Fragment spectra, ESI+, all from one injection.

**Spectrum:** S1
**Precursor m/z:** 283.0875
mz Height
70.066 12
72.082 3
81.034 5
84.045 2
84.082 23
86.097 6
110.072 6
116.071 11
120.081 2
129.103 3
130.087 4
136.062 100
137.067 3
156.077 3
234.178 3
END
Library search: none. No formula scored well. Fragments with one fitting formula: 116.071 C5H10NO2+, 86.097 C5H12N+, 84.082 C5H10N+, 70.066 C4H8N+. Often a marker: 84.082 (lysine or pipecolate immonium); isomers are possible. It comes off at 476 s.

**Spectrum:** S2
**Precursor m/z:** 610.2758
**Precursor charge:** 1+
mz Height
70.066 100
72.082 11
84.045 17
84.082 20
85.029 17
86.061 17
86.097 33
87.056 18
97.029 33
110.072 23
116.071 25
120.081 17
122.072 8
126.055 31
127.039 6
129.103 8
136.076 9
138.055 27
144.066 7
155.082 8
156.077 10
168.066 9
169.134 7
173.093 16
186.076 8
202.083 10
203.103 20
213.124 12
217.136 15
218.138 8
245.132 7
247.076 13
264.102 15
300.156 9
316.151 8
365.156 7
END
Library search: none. No formula scored well. Fragments with one fitting formula: 173.093 C7H13N2O3+, 156.077 C6H10N3O2+, 144.066 C6H10NO3+, 129.103 C6H13N2O+, 120.081 C8H10N+, 116.071 C5H10NO2+, 97.029 C5H5O2+, 87.056 C3H7N2O+, 86.097 C5H12N+, 86.061 C4H8NO+, 85.029 C4H5O2+, 84.082 C5H10N+, 84.045 C4H6NO+, 72.082 C4H10N+, 70.066 C4H8N+. Often a marker: 120.081 (phenylalanine immonium), 86.097 (leucine or isoleucine immonium), 84.082 (lysine or pipecolate immonium); isomers are possible. It comes off at 477 s.

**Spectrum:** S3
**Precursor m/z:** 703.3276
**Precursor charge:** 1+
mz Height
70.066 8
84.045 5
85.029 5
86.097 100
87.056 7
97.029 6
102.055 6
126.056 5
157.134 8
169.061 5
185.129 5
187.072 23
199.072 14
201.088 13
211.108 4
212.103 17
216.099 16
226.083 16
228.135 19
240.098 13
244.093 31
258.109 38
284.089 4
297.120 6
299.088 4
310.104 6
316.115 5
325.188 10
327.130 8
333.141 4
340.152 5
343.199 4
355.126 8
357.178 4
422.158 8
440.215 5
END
Tentative composition C28H47N8O13+. Confidence 0.58. It comes off at 478 s.
Peak assignments: 70.066 = C4H8N+; 84.045 = C4H6NO+; 85.029 = C4H5O2+; 86.097 = C5H12N+; 87.056 = C3H7N2O+; 97.029 = C5H5O2+; 102.055 = C4H8NO2+; 126.056 = C6H8NO2+; 157.134 = C8H17N2O+; 169.061 = C7H9N2O3+; 185.129 = C9H17N2O2+; 187.072 = C7H11N2O4+; 199.072 = C8H11N2O4+; 201.088 = C8H13N2O4+; 211.108 = C10H15N2O3+; 212.103 = C9H14N3O3+; 216.099 = C8H14N3O4+; 226.083 = C9H12N3O4+; 228.135 = C10H18N3O3+; 240.098 = C10H14N3O4+; 244.093 = C9H14N3O5+; 258.109 = C10H16N3O5+; 310.104 = C13H16N3O6+; 422.158 = C19H24N3O8+
Possible structures for C28H46N8O13 [M+H]+ (probability): CC(C)CC(NC(=O)C(C)N)C(=O)NC(CC(=O)O)C(=O)NC(C)C(=O)NCCC(=O)NC(CCC(=O)O)C(=O)NC(CC(=O)O)C(N)=O 21%; CC(C)CC(NC(=O)C(C)N)C(=O)NC(CC(=O)NC(C)C(=O)NCCC(=O)NC(CCC(=O)NC(CC(=O)O)C(N)=O)C(=O)O)C(=O)O 11%; CC(C)CC(N)C(=O)NC(CC(=O)O)C(=O)NC(CCC(=O)O)C(=O)NC(CCC(N)=O)C(=O)NC(C)C(=O)NC(CCC(N)=O)C(=O)O 5%; not listed 63%

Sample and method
Organism: Mus musculus
Instrument: Q-Exactive
Study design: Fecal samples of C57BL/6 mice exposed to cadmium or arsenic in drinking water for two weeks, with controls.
Material: feces
Method: nanoLC Q-Exactive positive DDA
Medium: drinking water
Strain: C57BL/6
Time: 2 weeks exposure
Title: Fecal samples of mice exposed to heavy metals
